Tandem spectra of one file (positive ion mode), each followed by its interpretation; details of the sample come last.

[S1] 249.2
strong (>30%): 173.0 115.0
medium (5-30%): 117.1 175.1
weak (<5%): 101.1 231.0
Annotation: Tentative composition C13H29O4+. This spectrum alone may not be enough to confirm it. The spectrum may be mixed. It comes off at 7.1 min. Energy setting: 35.

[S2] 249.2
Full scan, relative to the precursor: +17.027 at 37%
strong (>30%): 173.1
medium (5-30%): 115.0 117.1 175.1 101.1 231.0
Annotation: Tentative composition C13H29O4+. This spectrum alone may not be enough to confirm it. It comes off at 8.6 min. Energy setting: 35.

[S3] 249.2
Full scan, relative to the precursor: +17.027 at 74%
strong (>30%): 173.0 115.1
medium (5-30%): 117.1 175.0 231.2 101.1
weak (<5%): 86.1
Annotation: Tentative composition C13H29O4+. This spectrum alone may not be enough to confirm it. It comes off at 10.5 min. Energy setting: 35.

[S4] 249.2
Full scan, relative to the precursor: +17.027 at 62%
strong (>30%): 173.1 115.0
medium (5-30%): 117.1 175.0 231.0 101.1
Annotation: Tentative composition C13H29O4+. This spectrum alone may not be enough to confirm it. It comes off at 11.3 min. Energy setting: 35.

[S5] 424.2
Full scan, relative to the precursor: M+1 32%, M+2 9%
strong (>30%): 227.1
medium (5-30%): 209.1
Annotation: Tentative composition C17H30NO11+. This spectrum alone may not be enough to confirm it. It comes off at 13.5 min. Energy setting: 35.

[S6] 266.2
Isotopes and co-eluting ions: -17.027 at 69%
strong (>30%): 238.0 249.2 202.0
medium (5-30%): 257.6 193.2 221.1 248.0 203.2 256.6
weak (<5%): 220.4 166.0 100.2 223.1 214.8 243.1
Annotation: Tentative composition C13H32NO4+. This spectrum alone may not be enough to confirm it. It comes off at 15.1 min. Energy setting: 35.

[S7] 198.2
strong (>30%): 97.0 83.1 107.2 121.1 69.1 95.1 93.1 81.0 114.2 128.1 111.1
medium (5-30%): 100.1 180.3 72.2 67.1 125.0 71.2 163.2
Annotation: Tentative composition C12H24NO+. This spectrum alone may not be enough to confirm it. It comes off at 16.2 min. Energy setting: 35.

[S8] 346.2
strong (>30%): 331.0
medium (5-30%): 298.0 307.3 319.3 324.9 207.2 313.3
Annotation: Likely multiply charged ion. This ion alone may not settle the call. Confidence 0.90. It comes off at 16.5 min. Energy setting: 35.

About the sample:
Data set: Comparison of leaf metabolites among spinach varieties 2
